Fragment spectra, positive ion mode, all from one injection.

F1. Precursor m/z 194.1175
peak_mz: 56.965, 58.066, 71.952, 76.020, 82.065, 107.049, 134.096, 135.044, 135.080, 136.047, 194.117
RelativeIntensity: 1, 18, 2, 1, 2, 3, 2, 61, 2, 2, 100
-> Tentatively (4-carboxyphenyl)methyl-trimethylazanium, C[N+](C)(C)Cc1ccc(C(=O)O)cc1 (C11H16NO2, [M]+). Confidence 0.57. Observed at 3.3 min.
Possible structures for C11H16NO2 [M]+ (probability): (4-carboxyphenyl)methyl-trimethylazanium, C[N+](C)(C)Cc1ccc(C(=O)O)cc1 57% | (3-carboxyphenyl)methyl-trimethylazanium, C[N+](C)(C)Cc1cccc(C(=O)O)c1 6% | not listed 37%
Assigned peaks: 58.066 C3H8N+ | 107.049 C7H7O+ | 135.044 C8H7O2+ | 194.117 C11H16NO2+ precursor

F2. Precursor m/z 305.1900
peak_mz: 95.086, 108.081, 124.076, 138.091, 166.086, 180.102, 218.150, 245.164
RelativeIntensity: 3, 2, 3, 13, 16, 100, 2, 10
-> Unknown. Observed at 3.4 min.

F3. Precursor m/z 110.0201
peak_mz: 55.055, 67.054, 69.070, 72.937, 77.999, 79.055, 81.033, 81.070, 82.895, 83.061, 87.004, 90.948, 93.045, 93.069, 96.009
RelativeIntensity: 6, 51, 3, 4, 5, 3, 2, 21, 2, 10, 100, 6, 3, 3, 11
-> Likely magnesium adduct ion: MgC2H4N3O+. A better scan would help confirm this. Confidence 0.90. Observed at 3.4 min.

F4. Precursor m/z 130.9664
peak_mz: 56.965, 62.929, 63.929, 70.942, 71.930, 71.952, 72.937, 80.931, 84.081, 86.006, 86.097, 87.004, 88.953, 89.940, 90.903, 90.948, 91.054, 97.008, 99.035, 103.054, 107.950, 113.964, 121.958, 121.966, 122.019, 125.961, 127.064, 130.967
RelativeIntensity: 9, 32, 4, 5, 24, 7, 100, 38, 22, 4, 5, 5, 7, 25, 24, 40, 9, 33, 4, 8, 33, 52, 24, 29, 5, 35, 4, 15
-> Likely inorganic or metal-containing ion. Confidence 0.80. Observed at 3.4 min.

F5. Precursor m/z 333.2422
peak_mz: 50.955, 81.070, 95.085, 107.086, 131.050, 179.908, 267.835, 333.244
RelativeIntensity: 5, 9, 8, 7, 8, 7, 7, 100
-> Likely formula C21H32O3 ([M+H]+, ion C21H33O3+). Confidence 0.70. Observed at 3.5 min.
Possible structures for C21H32O3 [M+H]+ (probability): oxymetholone, CC12CC(=CO)C(=O)CC1CCC1C2CCC2(C)C1CCC2(C)O 46% | not listed 54%
Assigned peaks: 81.070 C6H9+ | 95.085 C7H11+ | 107.086 C8H11+ | 131.050 C9H7O+ | 333.244 C21H33O3+ precursor

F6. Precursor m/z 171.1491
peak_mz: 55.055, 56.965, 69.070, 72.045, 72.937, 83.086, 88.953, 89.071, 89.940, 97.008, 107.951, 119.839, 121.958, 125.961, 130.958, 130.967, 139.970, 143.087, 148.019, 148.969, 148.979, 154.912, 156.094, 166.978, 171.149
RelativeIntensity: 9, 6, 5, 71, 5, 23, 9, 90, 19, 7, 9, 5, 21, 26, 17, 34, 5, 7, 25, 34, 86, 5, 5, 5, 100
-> Likely formula C9H18N2O ([M+H]+, ion C9H19N2O+). Observed at 3.5 min.

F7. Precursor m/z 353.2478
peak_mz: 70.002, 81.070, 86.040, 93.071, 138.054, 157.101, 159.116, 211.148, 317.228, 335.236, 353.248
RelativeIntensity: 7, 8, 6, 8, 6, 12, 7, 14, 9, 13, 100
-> Best ion formula, uncertain: C24H33O2+. Confidence 0.66. Observed at 3.6 min.
Assigned peaks: 81.070 C6H9+ | 93.071 C7H9+ | 157.101 C12H13+ | 159.116 C12H15+ | 211.148 C16H19+ | 335.236 C24H31O+ | 353.248 C24H33O2+ precursor

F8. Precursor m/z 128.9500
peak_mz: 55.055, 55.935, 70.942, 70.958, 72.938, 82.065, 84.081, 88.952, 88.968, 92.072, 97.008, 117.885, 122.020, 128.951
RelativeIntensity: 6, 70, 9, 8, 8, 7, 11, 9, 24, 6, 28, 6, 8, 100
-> Likely inorganic or metal-containing ion. Confidence 0.80. Observed at 3.6 min.

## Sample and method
Organism or sample type: Rattus
MS platform: Q Exactive
Preparation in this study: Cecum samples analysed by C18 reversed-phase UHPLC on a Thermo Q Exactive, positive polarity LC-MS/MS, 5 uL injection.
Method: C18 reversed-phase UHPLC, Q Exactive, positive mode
Material: cecum
Data set: SEED - Rat Cecum
Repository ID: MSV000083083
